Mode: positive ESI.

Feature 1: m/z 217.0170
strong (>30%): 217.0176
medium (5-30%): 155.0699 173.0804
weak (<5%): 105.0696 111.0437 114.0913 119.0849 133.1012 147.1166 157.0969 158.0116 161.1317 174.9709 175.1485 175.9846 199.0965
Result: By mass alone: 111.0437 C6H7O2+. Retention 1318 s.

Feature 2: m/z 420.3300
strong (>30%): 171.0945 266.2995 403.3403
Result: Tentative composition C22H46NO6+. This scan alone may not settle the call. Much of the strong signal is not assigned to this ion. Retention 1316 s.

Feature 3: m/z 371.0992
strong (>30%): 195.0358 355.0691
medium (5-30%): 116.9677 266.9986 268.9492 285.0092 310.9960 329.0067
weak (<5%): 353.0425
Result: Reads as siloxane background ion. Retention 1312 s.

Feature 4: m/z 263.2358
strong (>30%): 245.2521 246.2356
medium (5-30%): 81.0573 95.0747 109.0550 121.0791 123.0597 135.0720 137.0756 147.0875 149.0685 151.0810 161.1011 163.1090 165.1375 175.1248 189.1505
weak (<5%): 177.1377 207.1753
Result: The ion is C18H31O+. This scan alone may not settle the call. Much of the strong signal is not assigned to this ion. Retention 1332 s.

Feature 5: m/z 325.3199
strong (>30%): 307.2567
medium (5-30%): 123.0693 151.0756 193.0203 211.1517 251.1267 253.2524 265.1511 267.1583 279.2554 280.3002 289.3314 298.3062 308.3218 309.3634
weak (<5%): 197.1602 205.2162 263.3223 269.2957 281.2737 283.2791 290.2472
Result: Tentative composition C20H41N2O+. This scan alone may not settle the call. Retention 1292 s.

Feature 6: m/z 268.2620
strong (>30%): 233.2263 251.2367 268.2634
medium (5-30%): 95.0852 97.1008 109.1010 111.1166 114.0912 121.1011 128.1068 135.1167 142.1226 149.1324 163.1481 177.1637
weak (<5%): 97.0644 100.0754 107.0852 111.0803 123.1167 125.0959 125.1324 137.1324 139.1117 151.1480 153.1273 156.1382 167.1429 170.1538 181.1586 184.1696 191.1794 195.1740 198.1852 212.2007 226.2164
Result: Tentatively the lipid FA 17:1 amide (C17H33NO, [M+H]+). Retention 1320 s.
Fragment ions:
- 95.0852 C7H11+
- 97.0644 C6H9O+
- 97.1008 C7H13+
- 100.0754 C5H10NO+
- 107.0852 C8H11+
- 109.1010 C8H13+
- 111.0803 C7H11O+
- 111.1166 C8H15+
- 114.0912 C6H12NO+
- 121.1011 C9H13+
- 123.1167 C9H15+
- 125.0959 C8H13O+
- 125.1324 C9H17+
- 128.1068 C7H14NO+
- 135.1167 C10H15+
- 137.1324 C10H17+
- 139.1117 C9H15O+
- 142.1226 C8H16NO+
- 151.1480 C11H19+
- 153.1273 C10H17O+
- 156.1382 C9H18NO+
- 167.1429 C11H19O+
- 170.1538 C10H20NO+ (C7H14 lost)
- 181.1586 C12H21O+ (C5H13N lost)
- 184.1696 C11H22NO+ (C6H12 lost)
- 191.1794 C14H23+ (C3H11NO lost)
- 195.1740 C13H23O+ (C4H11N lost)
- 198.1852 C12H24NO+ (C5H10 lost)
- 212.2007 C13H26NO+ (C4H8 lost)
- 226.2164 C14H28NO+ (C3H6 lost)
- 233.2263 C17H29+ (H2O + NH3 lost)
- 251.2367 C17H31O+ (NH3 lost)
- 268.2634 C17H34NO+ precursor

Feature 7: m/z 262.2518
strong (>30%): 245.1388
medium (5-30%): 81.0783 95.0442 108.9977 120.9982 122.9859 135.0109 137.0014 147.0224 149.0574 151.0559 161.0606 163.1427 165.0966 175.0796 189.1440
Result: The ion is C18H32N+. This scan alone may not settle the call. Much of the strong signal is not assigned to this ion. Retention 1298 s.

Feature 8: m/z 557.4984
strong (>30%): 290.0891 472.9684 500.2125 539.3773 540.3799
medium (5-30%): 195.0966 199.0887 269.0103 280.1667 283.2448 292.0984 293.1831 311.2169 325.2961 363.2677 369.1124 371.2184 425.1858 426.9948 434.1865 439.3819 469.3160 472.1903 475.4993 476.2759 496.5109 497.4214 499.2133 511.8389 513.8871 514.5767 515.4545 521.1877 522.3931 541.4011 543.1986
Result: The ion is C34H66N2NaO2+. Another ion of the same compound would help confirm this. Much of the strong signal is not assigned to this ion. Retention 1350 s.

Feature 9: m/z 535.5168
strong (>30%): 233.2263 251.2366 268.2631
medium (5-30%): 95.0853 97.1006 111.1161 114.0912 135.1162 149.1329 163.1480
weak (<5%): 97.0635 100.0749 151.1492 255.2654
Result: Tentative composition C34H67N2O2+. Retention 1337 s.
Fragment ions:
- 95.0853 C7H11+
- 97.1006 C7H13+
- 100.0749 C5H10NO+
- 111.1161 C8H15+
- 114.0912 C6H12NO+
- 135.1162 C10H15+
- 149.1329 C11H17+
- 163.1480 C12H19+
- 233.2263 C17H29+
- 251.2366 C17H31O+
- 268.2631 C17H34NO+

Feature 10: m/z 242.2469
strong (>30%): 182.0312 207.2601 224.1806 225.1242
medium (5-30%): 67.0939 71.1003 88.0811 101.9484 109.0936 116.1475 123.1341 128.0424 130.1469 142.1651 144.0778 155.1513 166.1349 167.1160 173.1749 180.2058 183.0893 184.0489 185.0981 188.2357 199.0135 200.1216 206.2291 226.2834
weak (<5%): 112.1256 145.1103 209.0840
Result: Tentative composition C15H32NO+. This scan alone may not settle the call. Much of the strong signal is not assigned to this ion. Retention 1336 s.

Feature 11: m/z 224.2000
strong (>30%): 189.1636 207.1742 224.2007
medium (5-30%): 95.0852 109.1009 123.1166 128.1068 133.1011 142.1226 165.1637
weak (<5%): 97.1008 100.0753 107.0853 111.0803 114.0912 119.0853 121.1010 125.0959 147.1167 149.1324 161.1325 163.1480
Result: Tentatively the lipid FA 14:2 amide (C14H25NO, [M+H]+). Retention 1299 s.
Fragment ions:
- 95.0852 C7H11+
- 97.1008 C7H13+
- 100.0753 C5H10NO+
- 107.0853 C8H11+
- 109.1009 C8H13+
- 111.0803 C7H11O+
- 114.0912 C6H12NO+
- 119.0853 C9H11+
- 121.1010 C9H13+
- 123.1166 C9H15+
- 125.0959 C8H13O+ (C6H13N lost)
- 128.1068 C7H14NO+ (C7H12 lost)
- 142.1226 C8H16NO+ (C6H10 lost)
- 147.1167 C11H15+ (C3H11NO lost)
- 149.1324 C11H17+ (C3H9NO lost)
- 161.1325 C12H17+ (C2H9NO lost)
- 163.1480 C12H19+ (C2H7NO lost)
- 165.1637 C12H21+ (C2H5NO lost)
- 189.1636 C14H21+ (H2O + NH3 lost)
- 207.1742 C14H23O+ (NH3 lost)
- 224.2007 C14H26NO+ precursor

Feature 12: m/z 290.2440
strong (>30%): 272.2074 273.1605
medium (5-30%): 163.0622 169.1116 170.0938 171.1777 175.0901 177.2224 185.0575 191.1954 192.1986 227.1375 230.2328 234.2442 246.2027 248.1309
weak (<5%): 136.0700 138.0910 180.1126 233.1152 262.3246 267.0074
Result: The ion is C17H33NNaO+. Another ion of the same compound would help confirm this. Much of the strong signal is not assigned to this ion. Retention 1331 s.

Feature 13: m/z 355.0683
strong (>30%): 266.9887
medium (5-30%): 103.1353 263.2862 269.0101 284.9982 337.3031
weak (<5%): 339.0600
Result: Reads as siloxane background ion. This scan alone may not settle the call. Retention 1314 s.

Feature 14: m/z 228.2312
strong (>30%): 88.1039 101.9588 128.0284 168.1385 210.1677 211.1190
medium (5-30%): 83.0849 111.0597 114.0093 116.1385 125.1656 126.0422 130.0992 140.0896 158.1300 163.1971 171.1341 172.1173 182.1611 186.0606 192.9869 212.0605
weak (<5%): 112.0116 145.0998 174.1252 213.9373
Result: Tentative composition C14H30NO+. This scan alone may not settle the call. Much of the strong signal is not assigned to this ion. Retention 1296 s.

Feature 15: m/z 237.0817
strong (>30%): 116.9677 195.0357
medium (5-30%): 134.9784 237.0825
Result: Likely calcium adduct ion: CaC8H21O3S+. Retention 1345 s.

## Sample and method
Organism or sample type: Homo sapiens
Instrument: LTQ Orbitrap Velos
Study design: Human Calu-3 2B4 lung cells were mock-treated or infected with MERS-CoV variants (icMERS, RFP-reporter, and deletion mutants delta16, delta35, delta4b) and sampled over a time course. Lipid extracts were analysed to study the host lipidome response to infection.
This injection: treatment: MERS-CoV expressing RFP infection; material: Calu-3 2B4 cells; time: 7 hours; method: lipidomics, positive mode
Project: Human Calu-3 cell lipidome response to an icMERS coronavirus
